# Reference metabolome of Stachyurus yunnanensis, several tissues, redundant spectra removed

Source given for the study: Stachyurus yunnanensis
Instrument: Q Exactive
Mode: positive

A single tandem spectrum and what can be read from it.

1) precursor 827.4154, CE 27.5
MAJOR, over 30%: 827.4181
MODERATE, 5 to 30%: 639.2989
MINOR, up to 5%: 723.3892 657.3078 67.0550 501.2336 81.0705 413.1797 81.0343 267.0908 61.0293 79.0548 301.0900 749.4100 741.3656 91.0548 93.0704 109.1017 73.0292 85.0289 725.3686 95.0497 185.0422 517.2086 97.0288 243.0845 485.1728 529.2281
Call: Small ions: 109.1017 C8H13+, 97.0288 C5H5O2+, 95.0497 C6H7O+, 93.0704 C7H9+, 91.0548 C7H7+, 85.0289 C4H5O2+, 81.0705 C6H9+, 79.0548 C6H7+, 67.0550 C5H7+. Commonly read as 91.0548 (benzyl or tropylium), though other structures fit.
